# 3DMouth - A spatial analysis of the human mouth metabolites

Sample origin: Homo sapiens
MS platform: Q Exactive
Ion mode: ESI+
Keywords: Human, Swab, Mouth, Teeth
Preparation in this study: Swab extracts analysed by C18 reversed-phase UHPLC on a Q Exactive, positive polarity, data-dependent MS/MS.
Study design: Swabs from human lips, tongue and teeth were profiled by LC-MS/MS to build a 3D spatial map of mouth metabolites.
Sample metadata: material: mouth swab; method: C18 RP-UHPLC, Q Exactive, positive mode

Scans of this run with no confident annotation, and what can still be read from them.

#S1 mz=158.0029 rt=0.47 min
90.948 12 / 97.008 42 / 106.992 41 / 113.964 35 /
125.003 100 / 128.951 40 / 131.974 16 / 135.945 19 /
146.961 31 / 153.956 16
Reads as inorganic or metal-containing ion. This scan alone may not settle the call.

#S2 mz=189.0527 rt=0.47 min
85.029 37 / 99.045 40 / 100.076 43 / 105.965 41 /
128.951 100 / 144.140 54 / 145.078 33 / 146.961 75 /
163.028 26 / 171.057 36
No annotation.

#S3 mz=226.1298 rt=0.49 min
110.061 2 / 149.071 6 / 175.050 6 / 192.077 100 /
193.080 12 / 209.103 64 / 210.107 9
Best ion formula, uncertain: C9H16N5O2+. Some main peaks are unassigned, so the spectrum may be mixed.

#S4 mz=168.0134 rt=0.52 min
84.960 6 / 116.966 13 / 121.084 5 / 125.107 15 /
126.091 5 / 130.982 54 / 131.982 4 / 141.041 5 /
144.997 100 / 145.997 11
Reads as inorganic or metal-containing ion. This scan alone may not settle the call.

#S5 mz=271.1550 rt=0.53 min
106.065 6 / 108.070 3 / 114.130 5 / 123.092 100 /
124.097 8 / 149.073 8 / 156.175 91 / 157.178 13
Best ion formula, uncertain: C15H19N4O+.

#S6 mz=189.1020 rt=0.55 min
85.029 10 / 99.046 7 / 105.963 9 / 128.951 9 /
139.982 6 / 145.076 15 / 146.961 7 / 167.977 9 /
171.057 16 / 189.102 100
C11H13N2O+; most likely C11H12N2O as [M+H]+. No structure assigned.

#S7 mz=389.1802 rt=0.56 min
83.050 8 C5H7O+ / 111.044 17 C6H7O2+ / 127.075 7 C7H11O2+ / 149.023 68 C8H5O3+ /
155.070 100 / 156.074 9 / 167.034 8 C8H7O4+ / 173.081 33 /
217.107 18 C10H17O5+ / 389.180 40 precursor
[M+H]+ of C18H28O9; best candidate, uncertain: 1,4,7,14,17-pentaoxacyclotricosane-8,13,18,23-tetrone, O=C1CCCCC(=O)OCCOC(=O)CCCCC(=O)OCCOCCO1.
Structure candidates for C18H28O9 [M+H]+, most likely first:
1,4,7,14,17-pentaoxacyclotricosane-8,13,18,23-tetrone, O=C1CCCCC(=O)OCCOC(=O)CCCCC(=O)OCCOCCO1 (65%)
other (35%)

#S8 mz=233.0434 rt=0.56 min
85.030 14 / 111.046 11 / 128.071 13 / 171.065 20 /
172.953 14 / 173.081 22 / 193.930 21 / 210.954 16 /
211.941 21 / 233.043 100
Reads as inorganic or metal-containing ion. This scan alone may not settle the call.

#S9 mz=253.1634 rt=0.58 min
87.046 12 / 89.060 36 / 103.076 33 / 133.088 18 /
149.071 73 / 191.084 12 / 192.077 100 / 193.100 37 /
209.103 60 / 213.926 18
Ion formula C11H25O6+; adduct and structure open.

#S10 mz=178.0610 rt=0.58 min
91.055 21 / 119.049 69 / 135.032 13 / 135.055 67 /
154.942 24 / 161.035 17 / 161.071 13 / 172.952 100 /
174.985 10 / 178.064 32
Ion formula C8H8N3O2+; adduct and structure open.

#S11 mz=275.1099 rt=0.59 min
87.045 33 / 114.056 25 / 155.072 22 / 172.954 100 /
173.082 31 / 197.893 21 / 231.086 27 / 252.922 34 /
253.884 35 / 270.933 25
Best ion formula, uncertain: C12H19O7+. May be an in-source fragment.

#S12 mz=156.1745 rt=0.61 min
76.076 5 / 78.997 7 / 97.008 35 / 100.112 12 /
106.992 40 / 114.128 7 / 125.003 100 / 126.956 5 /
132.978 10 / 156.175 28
Ion formula C10H22N+; adduct and structure open. Some main peaks are unassigned, so the spectrum may be mixed.

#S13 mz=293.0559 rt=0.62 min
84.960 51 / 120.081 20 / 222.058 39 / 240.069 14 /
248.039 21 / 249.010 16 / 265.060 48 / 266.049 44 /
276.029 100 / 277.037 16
Probably not a sample metabolite as such: iron adduct ion, FeC10H18N2O3Na+.

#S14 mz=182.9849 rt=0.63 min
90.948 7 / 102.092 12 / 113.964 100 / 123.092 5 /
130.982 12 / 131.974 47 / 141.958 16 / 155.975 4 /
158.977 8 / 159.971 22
Reads as inorganic or metal-containing ion.

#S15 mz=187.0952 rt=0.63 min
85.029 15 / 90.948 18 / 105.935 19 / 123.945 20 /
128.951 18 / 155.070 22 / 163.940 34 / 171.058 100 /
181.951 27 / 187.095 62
Reads as inorganic or metal-containing ion. This scan alone may not settle the call.
